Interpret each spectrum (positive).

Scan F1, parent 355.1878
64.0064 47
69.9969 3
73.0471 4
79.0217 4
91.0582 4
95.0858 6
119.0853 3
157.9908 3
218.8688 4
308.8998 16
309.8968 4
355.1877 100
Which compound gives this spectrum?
Low-mass fragments fit 119.0853 C9H11+, 95.0858 C7H11+. It comes off at 3.8 min.

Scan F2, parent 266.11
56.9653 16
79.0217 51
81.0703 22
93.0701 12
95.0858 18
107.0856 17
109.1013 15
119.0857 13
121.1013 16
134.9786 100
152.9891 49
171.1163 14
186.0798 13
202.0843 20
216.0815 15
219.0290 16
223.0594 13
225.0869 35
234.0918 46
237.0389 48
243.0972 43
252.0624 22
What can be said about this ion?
Low-mass fragments fit 81.0703 C6H9+. It comes off at 3.5 min.

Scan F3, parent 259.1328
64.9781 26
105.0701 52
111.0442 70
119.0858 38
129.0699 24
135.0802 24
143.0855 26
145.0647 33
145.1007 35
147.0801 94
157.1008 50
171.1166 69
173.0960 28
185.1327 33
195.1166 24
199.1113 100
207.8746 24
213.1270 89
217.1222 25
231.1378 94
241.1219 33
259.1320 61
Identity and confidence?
Low-mass fragments fit 171.1166 C13H15+, 157.1008 C12H13+, 143.0855 C11H11+, 135.0802 C9H11O+, 129.0699 C10H9+, 119.0858 C9H11+, 111.0442 C6H7O2+, 105.0701 C8H9+. It comes off at 3.0 min.

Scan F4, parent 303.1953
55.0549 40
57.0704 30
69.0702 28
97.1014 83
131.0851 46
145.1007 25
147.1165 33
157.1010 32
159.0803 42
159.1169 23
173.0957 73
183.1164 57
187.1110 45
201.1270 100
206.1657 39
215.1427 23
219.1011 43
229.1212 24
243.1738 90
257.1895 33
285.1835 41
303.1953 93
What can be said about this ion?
Low-mass fragments fit 159.1169 C12H15+, 157.1010 C12H13+, 97.1014 C7H13+, 69.0702 C5H9+, 57.0704 C4H9+. It comes off at 3.6 min.

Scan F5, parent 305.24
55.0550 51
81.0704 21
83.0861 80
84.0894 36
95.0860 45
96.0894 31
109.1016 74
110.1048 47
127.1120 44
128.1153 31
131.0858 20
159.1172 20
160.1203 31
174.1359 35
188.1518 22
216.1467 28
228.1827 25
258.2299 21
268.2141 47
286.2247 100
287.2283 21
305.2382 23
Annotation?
Low-mass fragments fit 95.0860 C7H11+, 83.0861 C6H11+, 81.0704 C6H9+. It comes off at 4.0 min.

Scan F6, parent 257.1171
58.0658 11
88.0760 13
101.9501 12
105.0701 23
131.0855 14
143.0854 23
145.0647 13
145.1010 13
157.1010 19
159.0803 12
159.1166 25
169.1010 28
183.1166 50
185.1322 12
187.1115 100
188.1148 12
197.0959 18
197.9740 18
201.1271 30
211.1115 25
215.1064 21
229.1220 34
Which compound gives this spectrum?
Low-mass fragments fit 169.1010 C13H13+, 159.1166 C12H15+, 157.1010 C12H13+, 143.0854 C11H11+, 131.0855 C10H11+, 105.0701 C8H9+, 88.0760 C4H10NO+. It comes off at 2.9 min.

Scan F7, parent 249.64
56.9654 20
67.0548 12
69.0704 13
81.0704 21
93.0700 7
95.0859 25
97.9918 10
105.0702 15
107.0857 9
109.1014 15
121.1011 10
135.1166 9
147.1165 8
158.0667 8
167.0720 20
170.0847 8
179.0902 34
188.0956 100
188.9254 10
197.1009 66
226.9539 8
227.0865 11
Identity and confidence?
No annotation. It comes off at 3.2 min.

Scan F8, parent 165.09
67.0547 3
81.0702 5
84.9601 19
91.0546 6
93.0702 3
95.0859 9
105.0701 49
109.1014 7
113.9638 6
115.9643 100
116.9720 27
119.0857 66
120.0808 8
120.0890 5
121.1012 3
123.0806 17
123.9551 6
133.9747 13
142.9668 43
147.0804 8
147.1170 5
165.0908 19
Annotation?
Low-mass fragments fit 123.0806 C8H11O+, 120.0808 C8H10N+, 119.0857 C9H11+, 109.1014 C8H13+, 105.0701 C8H9+, 95.0859 C7H11+, 91.0546 C7H7+, 81.0702 C6H9+. It comes off at 4.1 min.

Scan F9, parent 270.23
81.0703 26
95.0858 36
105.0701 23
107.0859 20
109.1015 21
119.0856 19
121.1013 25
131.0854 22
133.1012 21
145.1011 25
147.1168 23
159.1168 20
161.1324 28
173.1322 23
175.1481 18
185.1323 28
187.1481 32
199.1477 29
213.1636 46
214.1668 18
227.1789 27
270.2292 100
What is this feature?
No annotation. It comes off at 3.6 min.

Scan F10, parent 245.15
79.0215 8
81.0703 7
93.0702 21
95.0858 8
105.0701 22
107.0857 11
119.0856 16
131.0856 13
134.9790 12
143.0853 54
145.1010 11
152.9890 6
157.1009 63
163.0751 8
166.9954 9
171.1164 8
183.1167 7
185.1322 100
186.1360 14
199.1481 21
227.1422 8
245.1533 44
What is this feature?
Low-mass fragments fit 119.0856 C9H11+, 107.0857 C8H11+, 105.0701 C8H9+, 95.0858 C7H11+, 93.0702 C7H9+, 81.0703 C6H9+. It comes off at 3.5 min.

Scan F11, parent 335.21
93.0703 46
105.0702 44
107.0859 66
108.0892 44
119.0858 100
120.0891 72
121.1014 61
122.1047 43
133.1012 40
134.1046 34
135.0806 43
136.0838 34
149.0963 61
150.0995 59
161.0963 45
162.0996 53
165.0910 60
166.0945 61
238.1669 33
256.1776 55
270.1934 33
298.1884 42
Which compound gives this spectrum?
Low-mass fragments fit 149.0963 C10H13O+, 135.0806 C9H11O+, 119.0858 C9H11+, 107.0859 C8H11+, 105.0702 C8H9+, 93.0703 C7H9+. It comes off at 4.4 min.

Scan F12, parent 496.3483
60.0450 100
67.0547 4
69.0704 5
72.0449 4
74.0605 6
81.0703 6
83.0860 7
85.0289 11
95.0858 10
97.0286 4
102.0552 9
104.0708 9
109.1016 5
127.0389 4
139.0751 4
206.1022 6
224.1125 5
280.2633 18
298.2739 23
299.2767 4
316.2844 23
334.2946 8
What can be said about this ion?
Low-mass fragments fit 109.1016 C8H13+, 104.0708 C4H10NO2+, 102.0552 C4H8NO2+, 95.0858 C7H11+, 85.0289 C4H5O2+, 83.0860 C6H11+, 81.0703 C6H9+, 74.0605 C3H8NO+. It comes off at 3.7 min.

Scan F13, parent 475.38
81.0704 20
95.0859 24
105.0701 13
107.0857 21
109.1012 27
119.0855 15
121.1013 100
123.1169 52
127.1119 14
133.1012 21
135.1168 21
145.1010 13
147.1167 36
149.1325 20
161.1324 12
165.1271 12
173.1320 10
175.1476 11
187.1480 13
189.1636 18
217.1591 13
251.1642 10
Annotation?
Low-mass fragments fit 165.1271 C11H17O+, 161.1324 C12H17+, 149.1325 C11H17+, 127.1119 C8H15O+, 119.0855 C9H11+, 109.1012 C8H13+, 107.0857 C8H11+, 105.0701 C8H9+, 95.0859 C7H11+, 81.0704 C6H9+. It comes off at 4.3 min.

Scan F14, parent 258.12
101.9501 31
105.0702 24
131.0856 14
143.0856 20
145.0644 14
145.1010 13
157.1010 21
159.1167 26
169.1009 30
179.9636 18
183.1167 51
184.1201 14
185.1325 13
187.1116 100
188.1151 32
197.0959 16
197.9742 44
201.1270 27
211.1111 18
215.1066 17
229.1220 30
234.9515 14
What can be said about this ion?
Low-mass fragments fit 131.0856 C10H11+, 105.0702 C8H9+. It comes off at 2.9 min.

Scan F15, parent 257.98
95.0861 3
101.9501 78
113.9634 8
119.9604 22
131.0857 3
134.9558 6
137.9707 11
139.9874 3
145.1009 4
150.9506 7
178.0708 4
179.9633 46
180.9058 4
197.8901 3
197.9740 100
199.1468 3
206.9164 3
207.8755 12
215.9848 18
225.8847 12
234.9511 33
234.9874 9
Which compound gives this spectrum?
Reads as inorganic or metal-containing ion. (p = 0.80). It comes off at 3.2 min.

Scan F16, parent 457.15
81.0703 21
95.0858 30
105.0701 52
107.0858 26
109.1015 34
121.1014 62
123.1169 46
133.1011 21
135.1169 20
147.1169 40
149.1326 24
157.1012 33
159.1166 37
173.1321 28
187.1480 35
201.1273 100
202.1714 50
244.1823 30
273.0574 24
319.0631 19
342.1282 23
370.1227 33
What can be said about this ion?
Low-mass fragments fit 173.1321 C13H17+, 159.1166 C12H15+, 157.1012 C12H13+, 149.1326 C11H17+, 109.1015 C8H13+, 107.0858 C8H11+, 105.0701 C8H9+, 95.0858 C7H11+, 81.0703 C6H9+. It comes off at 4.4 min.

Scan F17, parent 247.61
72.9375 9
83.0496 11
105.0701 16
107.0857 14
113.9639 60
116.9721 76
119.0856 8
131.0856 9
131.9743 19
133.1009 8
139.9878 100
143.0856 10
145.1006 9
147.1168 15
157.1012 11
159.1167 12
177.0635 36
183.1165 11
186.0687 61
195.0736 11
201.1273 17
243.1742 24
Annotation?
Not annotated. It comes off at 4.4 min.

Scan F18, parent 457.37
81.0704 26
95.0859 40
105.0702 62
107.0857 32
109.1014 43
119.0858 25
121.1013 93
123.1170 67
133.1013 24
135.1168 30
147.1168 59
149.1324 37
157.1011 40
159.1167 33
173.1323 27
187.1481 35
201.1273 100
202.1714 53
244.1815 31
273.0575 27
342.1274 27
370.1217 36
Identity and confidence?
Low-mass fragments fit 173.1323 C13H17+, 159.1167 C12H15+, 157.1011 C12H13+, 149.1324 C11H17+, 119.0858 C9H11+, 109.1014 C8H13+, 107.0857 C8H11+, 105.0702 C8H9+, 95.0859 C7H11+, 81.0704 C6H9+. It comes off at 4.4 min.

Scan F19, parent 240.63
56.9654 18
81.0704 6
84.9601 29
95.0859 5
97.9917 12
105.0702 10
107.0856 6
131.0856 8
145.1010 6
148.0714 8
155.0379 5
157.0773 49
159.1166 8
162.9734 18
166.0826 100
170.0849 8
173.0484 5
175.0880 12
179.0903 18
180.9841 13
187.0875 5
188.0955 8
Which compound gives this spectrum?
No confident match or formula. It comes off at 4.3 min.

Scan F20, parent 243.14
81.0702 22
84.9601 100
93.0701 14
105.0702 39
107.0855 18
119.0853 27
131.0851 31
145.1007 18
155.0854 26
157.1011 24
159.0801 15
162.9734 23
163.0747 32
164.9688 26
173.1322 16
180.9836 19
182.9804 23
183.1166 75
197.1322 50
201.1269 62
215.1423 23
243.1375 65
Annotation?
Low-mass fragments fit 107.0855 C8H11+, 105.0702 C8H9+, 93.0701 C7H9+, 81.0702 C6H9+. It comes off at 3.1 min.

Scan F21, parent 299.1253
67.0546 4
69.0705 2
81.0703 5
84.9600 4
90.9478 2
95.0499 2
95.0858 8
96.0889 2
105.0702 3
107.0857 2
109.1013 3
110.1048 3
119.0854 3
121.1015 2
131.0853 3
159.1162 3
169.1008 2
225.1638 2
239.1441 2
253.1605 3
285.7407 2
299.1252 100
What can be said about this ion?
Low-mass fragments fit 169.1008 C13H13+, 131.0853 C10H11+, 119.0854 C9H11+, 109.1013 C8H13+, 107.0857 C8H11+, 105.0702 C8H9+, 95.0858 C7H11+, 81.0703 C6H9+, 69.0705 C5H9+, 67.0546 C5H7+. It comes off at 3.4 min.

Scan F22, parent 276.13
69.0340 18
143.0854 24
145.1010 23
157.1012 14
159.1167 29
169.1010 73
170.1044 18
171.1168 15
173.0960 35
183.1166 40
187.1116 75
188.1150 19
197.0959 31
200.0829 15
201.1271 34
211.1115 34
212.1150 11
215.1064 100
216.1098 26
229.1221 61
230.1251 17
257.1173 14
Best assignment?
Low-mass fragments fit 69.0340 C4H5O+. It comes off at 2.9 min.

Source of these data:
Species: Euphorbiaceae
Mass spectrometer: Q-Exactive Plus
Preparation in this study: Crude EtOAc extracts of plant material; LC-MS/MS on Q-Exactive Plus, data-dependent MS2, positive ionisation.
Sample metadata: setting: New Caledonia; extract: ethyl acetate; material: plant crude extract; method: Q-Exactive Plus, ddMS2, positive mode
Data set: New Caledonian Euphorbiaceae part2
MassIVE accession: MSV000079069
